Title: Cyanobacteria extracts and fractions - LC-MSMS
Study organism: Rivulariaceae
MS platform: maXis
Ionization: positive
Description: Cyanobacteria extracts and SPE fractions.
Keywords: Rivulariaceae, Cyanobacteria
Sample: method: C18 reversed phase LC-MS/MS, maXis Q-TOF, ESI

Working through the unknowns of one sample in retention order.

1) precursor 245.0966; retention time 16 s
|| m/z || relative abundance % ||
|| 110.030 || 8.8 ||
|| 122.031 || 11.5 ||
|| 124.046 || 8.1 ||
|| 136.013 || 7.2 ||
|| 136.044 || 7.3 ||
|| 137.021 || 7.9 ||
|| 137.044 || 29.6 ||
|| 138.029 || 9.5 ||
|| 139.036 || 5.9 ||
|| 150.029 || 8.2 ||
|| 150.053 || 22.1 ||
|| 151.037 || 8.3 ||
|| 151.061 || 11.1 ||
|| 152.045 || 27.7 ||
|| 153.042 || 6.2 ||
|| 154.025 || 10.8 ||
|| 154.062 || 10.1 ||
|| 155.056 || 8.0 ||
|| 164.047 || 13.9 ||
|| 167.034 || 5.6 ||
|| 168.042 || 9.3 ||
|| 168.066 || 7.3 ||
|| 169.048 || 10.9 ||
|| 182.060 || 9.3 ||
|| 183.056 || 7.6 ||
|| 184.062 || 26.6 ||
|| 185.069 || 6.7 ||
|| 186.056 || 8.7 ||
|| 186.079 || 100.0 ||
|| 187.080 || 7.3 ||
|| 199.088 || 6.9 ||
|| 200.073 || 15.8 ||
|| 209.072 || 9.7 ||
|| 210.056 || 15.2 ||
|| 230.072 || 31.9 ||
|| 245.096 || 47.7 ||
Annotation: Losses from the precursor: H2O + NH3 to 210.056, CH3NO to 200.073. Low-mass fragments fit 138.029 C5H4N3O2+.

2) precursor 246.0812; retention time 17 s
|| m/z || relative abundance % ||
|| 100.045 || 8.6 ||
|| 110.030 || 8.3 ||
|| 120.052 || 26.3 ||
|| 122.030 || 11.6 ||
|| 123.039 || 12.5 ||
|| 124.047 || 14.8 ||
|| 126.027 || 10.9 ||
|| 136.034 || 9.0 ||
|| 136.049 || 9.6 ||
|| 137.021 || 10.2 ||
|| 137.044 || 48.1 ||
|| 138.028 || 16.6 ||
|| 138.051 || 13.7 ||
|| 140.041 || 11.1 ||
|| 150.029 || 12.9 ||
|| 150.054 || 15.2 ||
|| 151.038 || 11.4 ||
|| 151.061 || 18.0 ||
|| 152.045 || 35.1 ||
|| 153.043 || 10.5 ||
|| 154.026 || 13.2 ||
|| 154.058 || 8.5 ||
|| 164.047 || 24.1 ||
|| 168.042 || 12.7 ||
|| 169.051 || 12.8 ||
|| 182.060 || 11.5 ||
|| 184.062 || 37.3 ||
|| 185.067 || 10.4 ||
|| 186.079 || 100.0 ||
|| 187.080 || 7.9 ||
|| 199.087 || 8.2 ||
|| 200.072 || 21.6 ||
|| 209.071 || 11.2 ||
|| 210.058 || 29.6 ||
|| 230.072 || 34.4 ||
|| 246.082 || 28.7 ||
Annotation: Losses from the precursor: 2 H2O to 210.058, CH2O2 to 200.072.

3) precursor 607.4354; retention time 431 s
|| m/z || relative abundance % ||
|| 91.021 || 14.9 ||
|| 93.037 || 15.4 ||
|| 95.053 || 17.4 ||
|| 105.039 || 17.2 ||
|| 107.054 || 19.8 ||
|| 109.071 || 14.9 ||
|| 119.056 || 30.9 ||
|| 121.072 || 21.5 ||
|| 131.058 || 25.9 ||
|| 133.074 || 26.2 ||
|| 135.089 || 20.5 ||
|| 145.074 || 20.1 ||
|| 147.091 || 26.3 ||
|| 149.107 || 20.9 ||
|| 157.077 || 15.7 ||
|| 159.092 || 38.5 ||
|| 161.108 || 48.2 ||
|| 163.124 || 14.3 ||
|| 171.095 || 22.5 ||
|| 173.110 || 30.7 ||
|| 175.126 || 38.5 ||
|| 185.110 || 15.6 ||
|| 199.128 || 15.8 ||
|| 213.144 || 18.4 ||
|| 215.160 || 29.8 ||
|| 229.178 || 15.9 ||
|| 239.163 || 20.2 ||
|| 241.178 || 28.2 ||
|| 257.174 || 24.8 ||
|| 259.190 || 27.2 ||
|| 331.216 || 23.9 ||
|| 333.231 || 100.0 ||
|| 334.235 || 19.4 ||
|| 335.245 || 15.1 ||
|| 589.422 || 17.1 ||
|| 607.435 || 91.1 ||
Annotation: Losses from the precursor: H2O to 589.422. Low-mass fragments fit 147.091 C9H11N2+.

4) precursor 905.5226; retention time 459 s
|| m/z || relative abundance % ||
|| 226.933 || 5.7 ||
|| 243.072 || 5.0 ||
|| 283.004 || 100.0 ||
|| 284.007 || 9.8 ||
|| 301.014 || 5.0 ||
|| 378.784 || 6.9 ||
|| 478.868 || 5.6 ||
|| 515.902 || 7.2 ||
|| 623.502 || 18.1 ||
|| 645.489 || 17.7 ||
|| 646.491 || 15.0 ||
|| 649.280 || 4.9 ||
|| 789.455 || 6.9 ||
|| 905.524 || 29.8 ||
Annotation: A weak lead: PI 38:6, C47H79O13P, [M+Na]+. (p = 0.63).
Assigned peaks: 243.072 = C7H15O9+; 905.524 = precursor

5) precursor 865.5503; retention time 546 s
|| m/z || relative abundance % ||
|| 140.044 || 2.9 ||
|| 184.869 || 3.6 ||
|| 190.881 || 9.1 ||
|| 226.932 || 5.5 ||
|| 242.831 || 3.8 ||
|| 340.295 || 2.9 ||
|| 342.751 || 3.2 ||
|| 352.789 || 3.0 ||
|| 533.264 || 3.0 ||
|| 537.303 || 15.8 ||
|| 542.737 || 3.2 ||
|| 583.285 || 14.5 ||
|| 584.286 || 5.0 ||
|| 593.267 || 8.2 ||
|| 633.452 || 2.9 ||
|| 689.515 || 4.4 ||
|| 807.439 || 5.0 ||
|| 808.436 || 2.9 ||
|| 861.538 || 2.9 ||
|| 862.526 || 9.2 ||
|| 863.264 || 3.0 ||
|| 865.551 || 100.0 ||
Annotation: Losses from the precursor: C6H8O6 to 689.515. Low-mass fragments fit 140.044 C5H6N3O2+.
